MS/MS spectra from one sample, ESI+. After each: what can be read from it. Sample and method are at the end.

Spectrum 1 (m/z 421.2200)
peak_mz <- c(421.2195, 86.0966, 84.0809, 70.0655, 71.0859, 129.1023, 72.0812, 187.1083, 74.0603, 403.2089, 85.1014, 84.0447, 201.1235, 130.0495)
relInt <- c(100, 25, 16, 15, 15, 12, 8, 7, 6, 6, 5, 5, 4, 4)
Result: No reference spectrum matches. Tentative formulas, best first: C18H33N2O9+ 0.10. Losses from the precursor: H2O to 403.2089. Fragments with one fitting formula: 130.0495 C5H8NO3+, 86.0966 C5H12N+, 85.1014 C6H13+, 84.0809 C5H10N+, 84.0447 C4H6NO+, 74.0603 C3H8NO+, 72.0812 C4H10N+, 71.0859 C5H11+, 70.0655 C4H8N+. Eluted at 41 s.

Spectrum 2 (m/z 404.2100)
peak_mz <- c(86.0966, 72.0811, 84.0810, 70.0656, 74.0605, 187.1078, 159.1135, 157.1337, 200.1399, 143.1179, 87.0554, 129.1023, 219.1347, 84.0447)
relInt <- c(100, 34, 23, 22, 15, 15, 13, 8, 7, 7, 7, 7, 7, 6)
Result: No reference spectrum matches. Formula: undetermined. Fragments with one fitting formula: 87.0554 C3H7N2O+, 86.0966 C5H12N+, 84.0810 C5H10N+, 84.0447 C4H6NO+, 74.0605 C3H8NO+, 72.0811 C4H10N+, 70.0656 C4H8N+. Eluted at 41 s.

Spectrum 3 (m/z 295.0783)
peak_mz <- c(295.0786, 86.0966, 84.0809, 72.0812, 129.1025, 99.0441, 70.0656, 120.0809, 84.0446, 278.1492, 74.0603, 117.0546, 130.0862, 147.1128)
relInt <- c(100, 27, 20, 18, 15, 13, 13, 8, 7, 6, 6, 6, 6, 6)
annotation <- c("C10H19N2O4S2+ precursor", "C5H12N+", "C5H10N+", "C4H10N+", "C6H13N2O+", "C5H7O2+", "C4H8N+", "C8H10N+", "C4H6NO+", NA, "C3H8NO+", "C5H9O3+", "C6H12NO2+", "C6H15N2O2+")
Result: Tentative composition C10H19N2O4S2+. The call may need more than this one scan. Eluted at 42 s.
Ranked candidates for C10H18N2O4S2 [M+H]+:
  CCC(C)C1=NC(C(=O)NCCS(=O)(=O)O)CS1, p=26%
  other, p=74%

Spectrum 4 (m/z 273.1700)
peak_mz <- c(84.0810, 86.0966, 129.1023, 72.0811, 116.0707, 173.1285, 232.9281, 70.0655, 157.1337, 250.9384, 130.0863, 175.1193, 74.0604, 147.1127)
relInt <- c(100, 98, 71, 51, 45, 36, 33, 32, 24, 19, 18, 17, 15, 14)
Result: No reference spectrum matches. Formula: undetermined. Fragments with one fitting formula: 86.0966 C5H12N+, 84.0810 C5H10N+, 74.0604 C3H8NO+, 72.0811 C4H10N+, 70.0655 C4H8N+. Eluted at 43 s.

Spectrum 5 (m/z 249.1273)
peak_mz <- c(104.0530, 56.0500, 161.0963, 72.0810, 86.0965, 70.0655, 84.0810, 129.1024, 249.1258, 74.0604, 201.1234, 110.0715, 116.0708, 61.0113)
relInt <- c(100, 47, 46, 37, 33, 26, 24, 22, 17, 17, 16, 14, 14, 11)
annotation <- c("C4H10NS+", "C3H6N+", NA, "C4H10N+", "C5H12N+", "C4H8N+", "C5H10N+", "C6H13N2O+", "C10H21N2O3S+ precursor", "C3H8NO+", "C9H17N2O3+ (CH4S lost)", NA, "C5H10NO2+", "C2H5S+")
Result: Tentatively met-val, CSCCC(N)C(=O)NC(C(=O)O)C(C)C or a related isomer (C10H20N2O3S, [M+H]+). Class: Carboxylic acids and derivatives. Eluted at 44 s.
Ranked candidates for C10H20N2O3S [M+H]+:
  met-val, CSCCC(N)C(=O)NC(C(=O)O)C(C)C, p=43%
  other, p=57%

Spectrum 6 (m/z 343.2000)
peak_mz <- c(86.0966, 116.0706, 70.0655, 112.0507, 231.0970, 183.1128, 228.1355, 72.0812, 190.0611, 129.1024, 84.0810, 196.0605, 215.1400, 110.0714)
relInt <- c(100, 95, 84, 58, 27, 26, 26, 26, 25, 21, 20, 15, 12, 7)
annotation <- c("C5H12N+", "C5H10NO2+", "C4H8N+", "C4H6N3O+", "C9H15N2O5+", "C9H15N2O2+", "C10H18N3O3+", "C4H10N+", NA, "C6H13N2O+", "C5H10N+", "C9H10NO4+", "C10H19N2O3+", "C5H8N3+")
Result: Tentatively Leu-Asn-Pro, CC(C)CC(N)C(=O)NC(CC(N)=O)C(=O)N1CCCC1C(=O)O or a related isomer (C15H26N4O5, [M+H]+). Eluted at 44 s.
Ranked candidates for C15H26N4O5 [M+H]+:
  Leu-Asn-Pro, CC(C)CC(N)C(=O)NC(CC(N)=O)C(=O)N1CCCC1C(=O)O, p=10%
  Ile-Asn-Pro, CCC(C)C(N)C(=O)NC(CC(N)=O)C(=O)N1CCCC1C(=O)O, p=3%
  other, p=87%

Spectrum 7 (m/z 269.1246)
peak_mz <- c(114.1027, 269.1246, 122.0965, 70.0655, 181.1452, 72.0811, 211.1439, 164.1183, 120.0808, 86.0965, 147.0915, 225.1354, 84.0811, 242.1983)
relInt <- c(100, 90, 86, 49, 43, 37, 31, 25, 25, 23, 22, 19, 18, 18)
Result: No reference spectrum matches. Tentative formulas, best first: C11H17N4O4+ 0.24. Losses from the precursor: CO2 to 225.1354. Fragments with one fitting formula: 147.0915 C9H11N2+, 122.0965 C8H12N+, 120.0808 C8H10N+, 86.0965 C5H12N+, 84.0811 C5H10N+, 72.0811 C4H10N+, 70.0655 C4H8N+. Eluted at 45 s.

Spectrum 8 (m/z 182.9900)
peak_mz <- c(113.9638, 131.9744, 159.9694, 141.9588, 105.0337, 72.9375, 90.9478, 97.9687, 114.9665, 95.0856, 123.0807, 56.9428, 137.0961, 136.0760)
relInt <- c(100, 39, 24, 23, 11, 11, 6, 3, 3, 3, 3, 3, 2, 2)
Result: Likely inorganic or metal-containing ion. Eluted at 46 s.

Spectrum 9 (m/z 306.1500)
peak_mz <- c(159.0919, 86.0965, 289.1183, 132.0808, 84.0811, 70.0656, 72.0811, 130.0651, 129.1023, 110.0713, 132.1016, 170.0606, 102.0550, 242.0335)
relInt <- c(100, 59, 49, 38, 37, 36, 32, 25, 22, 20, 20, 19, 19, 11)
annotation <- c("C10H11N2+", "C5H12N+", NA, "C9H10N+", "C5H10N+", "C4H8N+", "C4H10N+", "C9H8N+", "C6H13N2O+", "C5H8N3+", "C6H14NO2+", "C3H12N3O3S+", "C4H8NO2+", NA)
Result: Tentative composition C12H24N3O4S+. This scan alone may not settle the call. Eluted at 47 s.
Ranked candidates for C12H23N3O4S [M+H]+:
  Val-Gly-Met, CSCCC(NC(=O)CNC(=O)C(N)C(C)C)C(=O)O, p=15%
  Gly-Val-Met, CSCCC(NC(=O)C(NC(=O)CN)C(C)C)C(=O)O, p=6%
  other, p=79%

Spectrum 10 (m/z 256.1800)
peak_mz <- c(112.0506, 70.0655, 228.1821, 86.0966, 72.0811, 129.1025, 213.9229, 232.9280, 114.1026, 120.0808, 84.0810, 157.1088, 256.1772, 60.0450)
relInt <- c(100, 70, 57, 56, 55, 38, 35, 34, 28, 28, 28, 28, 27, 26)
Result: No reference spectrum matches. Formula: undetermined. Fragments with one fitting formula: 120.0808 C8H10N+, 86.0966 C5H12N+, 84.0810 C5H10N+, 72.0811 C4H10N+, 70.0655 C4H8N+. Eluted at 47 s.

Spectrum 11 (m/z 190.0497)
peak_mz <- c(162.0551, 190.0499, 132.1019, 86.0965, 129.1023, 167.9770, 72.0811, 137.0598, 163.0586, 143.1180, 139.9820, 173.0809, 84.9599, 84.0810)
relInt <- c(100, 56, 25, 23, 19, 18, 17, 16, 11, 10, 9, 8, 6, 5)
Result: Tentatively Kynurenic acid, O=C(O)c1cc(=O)c2ccccc2[nH]1 or a related isomer (C10H7NO3, [M+H]+). Eluted at 47 s.

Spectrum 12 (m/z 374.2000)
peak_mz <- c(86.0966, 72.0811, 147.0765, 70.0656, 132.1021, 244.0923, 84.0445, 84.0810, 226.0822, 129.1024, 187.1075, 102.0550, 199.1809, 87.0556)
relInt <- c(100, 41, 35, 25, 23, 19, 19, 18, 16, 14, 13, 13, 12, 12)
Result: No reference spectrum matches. Formula: undetermined. Fragments with one fitting formula: 147.0765 C5H11N2O3+, 102.0550 C4H8NO2+, 87.0556 C3H7N2O+, 86.0966 C5H12N+, 84.0810 C5H10N+, 84.0445 C4H6NO+, 72.0811 C4H10N+, 70.0656 C4H8N+. Eluted at 48 s.

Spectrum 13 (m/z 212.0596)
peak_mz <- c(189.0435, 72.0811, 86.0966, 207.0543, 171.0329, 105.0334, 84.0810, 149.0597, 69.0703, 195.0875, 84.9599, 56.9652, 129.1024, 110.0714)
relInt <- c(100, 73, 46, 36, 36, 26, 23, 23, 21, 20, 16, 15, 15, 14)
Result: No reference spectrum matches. Formula: undetermined. Fragments with one fitting formula: 86.0966 C5H12N+, 84.0810 C5H10N+, 72.0811 C4H10N+, 69.0703 C5H9+. Eluted at 48 s.

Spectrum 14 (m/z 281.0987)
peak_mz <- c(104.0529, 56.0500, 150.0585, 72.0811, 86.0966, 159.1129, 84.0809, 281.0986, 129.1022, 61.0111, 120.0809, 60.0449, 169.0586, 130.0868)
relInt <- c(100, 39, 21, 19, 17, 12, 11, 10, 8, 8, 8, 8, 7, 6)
annotation <- c("C4H10NS+", "C3H6N+", "C5H12NO2S+", "C4H10N+", "C5H12N+", "C7H15N2O2+", "C5H10N+", "C10H21N2O3S2+ precursor", "C6H13N2O+", "C2H5S+", "C8H10N+", "C2H6NO+", NA, "C6H12NO2+")
Result: Likely H-met-met-oh, CSCCC(N)C(=O)NC(CCSC)C(=O)O or a close isomer (C10H20N2O3S2, [M+H]+). Class: Carboxylic acids and derivatives. Eluted at 49 s.
Ranked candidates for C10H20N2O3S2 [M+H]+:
  H-met-met-oh, CSCCC(N)C(=O)NC(CCSC)C(=O)O, p=74%
  other, p=26%

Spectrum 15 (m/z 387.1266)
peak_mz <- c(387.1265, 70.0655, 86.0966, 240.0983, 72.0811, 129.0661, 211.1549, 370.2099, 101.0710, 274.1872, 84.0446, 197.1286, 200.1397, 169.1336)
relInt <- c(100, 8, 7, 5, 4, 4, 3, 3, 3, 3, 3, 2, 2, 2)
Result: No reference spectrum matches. Formula: undetermined. Fragments with one fitting formula: 101.0710 C4H9N2O+, 86.0966 C5H12N+, 84.0446 C4H6NO+, 72.0811 C4H10N+, 70.0655 C4H8N+. Eluted at 50 s.

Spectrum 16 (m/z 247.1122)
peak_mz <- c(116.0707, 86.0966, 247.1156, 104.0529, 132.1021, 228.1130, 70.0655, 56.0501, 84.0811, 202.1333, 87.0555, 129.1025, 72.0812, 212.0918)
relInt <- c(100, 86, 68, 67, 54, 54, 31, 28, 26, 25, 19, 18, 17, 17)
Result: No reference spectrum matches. Tentative formulas, best first: C10H19N2O3S+ 0.16. Fragments with one fitting formula: 116.0707 C5H10NO2+, 87.0555 C3H7N2O+, 86.0966 C5H12N+, 84.0811 C5H10N+, 72.0812 C4H10N+, 70.0655 C4H8N+, 56.0501 C3H6N+. Eluted at 50 s.

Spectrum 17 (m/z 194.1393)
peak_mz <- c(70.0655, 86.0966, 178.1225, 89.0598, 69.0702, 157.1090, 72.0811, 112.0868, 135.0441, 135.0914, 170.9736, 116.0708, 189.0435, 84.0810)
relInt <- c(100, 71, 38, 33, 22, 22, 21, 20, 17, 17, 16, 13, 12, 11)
annotation <- c("C4H8N+", "C5H12N+", "C9H14N4+•", NA, "C5H9+", NA, "C4H10N+", "C5H10N3+ (C4H6N2 lost)", NA, "C8H11N2+ (CH5N3 lost)", NA, NA, NA, "C5H10N+")
Result: Tentative composition C9H16N5+. This scan alone may not settle the call. Eluted at 51 s.

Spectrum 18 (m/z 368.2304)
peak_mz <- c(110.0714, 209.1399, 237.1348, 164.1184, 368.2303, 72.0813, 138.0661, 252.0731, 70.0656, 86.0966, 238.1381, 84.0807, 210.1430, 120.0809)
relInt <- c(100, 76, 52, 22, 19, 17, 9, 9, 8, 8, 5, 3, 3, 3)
annotation <- c("C5H8N3+", "C10H17N4O+", "C11H17N4O2+", "C9H14N3+", "C17H30N5O4+ precursor", "C4H10N+", "C6H8N3O+", NA, "C4H8N+", "C5H12N+", NA, NA, NA, NA)
Result: Likely formula C17H29N5O4 ([M+H]+, ion C17H30N5O4+). Eluted at 52 s.
Ranked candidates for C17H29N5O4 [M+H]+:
  CCC(C)C(NC(=O)C(NC(=O)C(N)Cc1cnc[nH]1)C(C)C)C(=O)O, p=17%
  CC(C)CC(NC(=O)C(NC(=O)C(N)Cc1cnc[nH]1)C(C)C)C(=O)O, p=6%
  other, p=77%

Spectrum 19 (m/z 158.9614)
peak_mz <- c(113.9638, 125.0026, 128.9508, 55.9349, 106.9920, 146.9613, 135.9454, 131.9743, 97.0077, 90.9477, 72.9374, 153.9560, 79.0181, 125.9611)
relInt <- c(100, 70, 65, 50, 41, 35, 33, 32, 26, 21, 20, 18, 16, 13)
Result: Likely inorganic or metal-containing ion. Eluted at 52 s.

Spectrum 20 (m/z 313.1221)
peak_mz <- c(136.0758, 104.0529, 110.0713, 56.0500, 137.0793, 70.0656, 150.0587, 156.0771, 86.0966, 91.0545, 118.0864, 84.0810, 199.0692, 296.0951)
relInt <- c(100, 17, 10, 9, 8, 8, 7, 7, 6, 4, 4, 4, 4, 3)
annotation <- c("C8H10NO+", "C4H10NS+", NA, "C3H6N+", NA, "C4H8N+", "C5H12NO2S+", NA, "C5H12N+", "C7H7+", "C5H12NO2+", "C5H10N+", NA, NA)
Result: Likely Methionyl-tyrosine, CSCCC(N)C(=O)NC(Cc1ccc(O)cc1)C(=O)O or a close isomer (C14H20N2O4S, [M+H]+). Class: Carboxylic acids and derivatives. Eluted at 52 s.
Ranked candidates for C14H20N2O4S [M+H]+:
  Methionyl-tyrosine, CSCCC(N)C(=O)NC(Cc1ccc(O)cc1)C(=O)O, p=71%
  Tyr-Met, CSCCC(NC(=O)C(N)Cc1ccc(O)cc1)C(=O)O, p=3%
  other, p=26%

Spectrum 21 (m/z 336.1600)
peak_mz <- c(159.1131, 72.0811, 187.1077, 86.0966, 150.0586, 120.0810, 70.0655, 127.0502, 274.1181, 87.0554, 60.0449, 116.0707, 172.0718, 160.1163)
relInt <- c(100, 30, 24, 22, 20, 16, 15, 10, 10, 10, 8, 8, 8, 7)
annotation <- c("C7H15N2O2+", "C4H10N+", "C8H15N2O3+", "C5H12N+", "C5H12NO2S+", "C8H10N+", "C4H8N+", "C5H7N2O2+", NA, "C3H7N2O+", "C2H6NO+", "C5H10NO2+", "C6H10N3O3+", NA)
Result: Tentatively Ser-Val-Met, CSCCC(NC(=O)C(NC(=O)C(N)CO)C(C)C)C(=O)O or a related isomer (C13H25N3O5S, [M+H]+). Class: Carboxylic acids and derivatives. Eluted at 53 s.
Ranked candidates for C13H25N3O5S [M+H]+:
  Ser-Val-Met, CSCCC(NC(=O)C(NC(=O)C(N)CO)C(C)C)C(=O)O, p=61%
  other, p=39%

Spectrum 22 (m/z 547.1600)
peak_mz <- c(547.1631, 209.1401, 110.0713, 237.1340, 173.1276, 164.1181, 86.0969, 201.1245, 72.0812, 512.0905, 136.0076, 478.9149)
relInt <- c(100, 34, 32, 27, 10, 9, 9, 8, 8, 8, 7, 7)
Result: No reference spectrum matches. Formula: undetermined. Fragments with one fitting formula: 164.1181 C9H14N3+, 86.0969 C5H12N+, 72.0812 C4H10N+. Eluted at 54 s.

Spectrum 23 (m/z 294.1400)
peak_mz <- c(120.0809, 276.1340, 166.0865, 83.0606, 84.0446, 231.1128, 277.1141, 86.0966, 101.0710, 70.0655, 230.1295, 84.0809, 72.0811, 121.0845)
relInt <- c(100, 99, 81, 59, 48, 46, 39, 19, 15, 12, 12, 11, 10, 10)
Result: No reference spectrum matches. Formula: undetermined. Losses from the precursor: NH3 to 277.1141. Fragments with one fitting formula: 101.0710 C4H9N2O+, 86.0966 C5H12N+, 84.0809 C5H10N+, 84.0446 C4H6NO+, 83.0606 C4H7N2+, 72.0811 C4H10N+, 70.0655 C4H8N+. Eluted at 55 s.

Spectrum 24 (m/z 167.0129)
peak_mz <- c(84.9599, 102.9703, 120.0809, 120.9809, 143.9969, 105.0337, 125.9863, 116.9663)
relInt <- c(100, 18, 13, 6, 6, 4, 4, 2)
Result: Probably not a sample metabolite as such: calcium adduct ion, CaC5H7N2O2+. Eluted at 55 s.

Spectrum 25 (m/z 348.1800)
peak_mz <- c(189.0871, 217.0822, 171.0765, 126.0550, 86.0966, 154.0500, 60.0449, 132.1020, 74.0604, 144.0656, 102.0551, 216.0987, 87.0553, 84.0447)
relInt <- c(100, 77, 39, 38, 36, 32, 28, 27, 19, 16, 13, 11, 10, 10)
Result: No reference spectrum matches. Formula: undetermined. Fragments with one fitting formula: 171.0765 C7H11N2O3+, 144.0656 C6H10NO3+, 102.0551 C4H8NO2+, 87.0553 C3H7N2O+, 86.0966 C5H12N+, 84.0447 C4H6NO+, 74.0604 C3H8NO+, 60.0449 C2H6NO+. Eluted at 55 s.

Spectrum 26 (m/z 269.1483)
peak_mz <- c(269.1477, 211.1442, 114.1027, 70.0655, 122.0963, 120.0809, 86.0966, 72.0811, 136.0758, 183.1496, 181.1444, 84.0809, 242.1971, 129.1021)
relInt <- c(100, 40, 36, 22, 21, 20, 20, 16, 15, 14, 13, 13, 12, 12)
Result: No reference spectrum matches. Formula: undetermined. Fragments with one fitting formula: 122.0963 C8H12N+, 120.0809 C8H10N+, 86.0966 C5H12N+, 84.0809 C5H10N+, 72.0811 C4H10N+, 70.0655 C4H8N+. Eluted at 56 s.

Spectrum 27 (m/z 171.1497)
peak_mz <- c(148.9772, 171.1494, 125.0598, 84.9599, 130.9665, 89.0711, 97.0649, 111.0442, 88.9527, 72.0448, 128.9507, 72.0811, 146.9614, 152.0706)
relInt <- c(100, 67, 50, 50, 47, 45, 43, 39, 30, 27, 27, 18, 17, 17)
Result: Tentative composition C9H19N2O+. This scan alone may not settle the call. Much of the strong signal is not assigned to this ion. Eluted at 58 s.

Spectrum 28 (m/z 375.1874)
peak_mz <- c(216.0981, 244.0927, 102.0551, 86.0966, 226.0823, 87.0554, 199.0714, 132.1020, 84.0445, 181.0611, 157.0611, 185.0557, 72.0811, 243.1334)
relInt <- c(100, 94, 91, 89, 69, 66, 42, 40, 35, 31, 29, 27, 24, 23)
annotation <- c("C8H14N3O4+", "C9H14N3O5+", "C4H8NO2+", "C5H12N+", "C9H12N3O4+", "C3H7N2O+", "C8H11N2O4+", "C6H14NO2+", "C4H6NO+", "C8H9N2O3+", "C6H9N2O3+", "C7H9N2O4+", "C4H10N+", "C11H19N2O4+")
Result: Tentatively Asn-Glu-Ile, CCC(C)C(NC(=O)C(CCC(=O)O)NC(=O)C(N)CC(N)=O)C(=O)O or a related isomer (C15H26N4O7, [M+H]+). Class: Polypeptides. Eluted at 58 s.
Ranked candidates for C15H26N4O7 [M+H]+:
  Asn-Glu-Ile, CCC(C)C(NC(=O)C(CCC(=O)O)NC(=O)C(N)CC(N)=O)C(=O)O, p=34%
  Asn-Glu-Leu, CC(C)CC(NC(=O)C(CCC(=O)O)NC(=O)C(N)CC(N)=O)C(=O)O, p=3%
  other, p=63%

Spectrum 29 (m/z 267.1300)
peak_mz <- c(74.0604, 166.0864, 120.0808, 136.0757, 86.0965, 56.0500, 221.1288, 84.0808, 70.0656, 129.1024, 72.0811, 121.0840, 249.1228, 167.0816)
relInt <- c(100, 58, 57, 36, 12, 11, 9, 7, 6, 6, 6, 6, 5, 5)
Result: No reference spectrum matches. Formula: undetermined. Fragments with one fitting formula: 86.0965 C5H12N+, 84.0808 C5H10N+, 74.0604 C3H8NO+, 72.0811 C4H10N+, 70.0656 C4H8N+, 56.0500 C3H6N+. Eluted at 59 s.

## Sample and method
Species: Rattus norvegicus
MS platform: Q Exactive
Preparation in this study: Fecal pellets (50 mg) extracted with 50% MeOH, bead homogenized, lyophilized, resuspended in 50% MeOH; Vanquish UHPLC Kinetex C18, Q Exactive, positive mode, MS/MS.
Material: feces
Dataset: ONR RatStudy
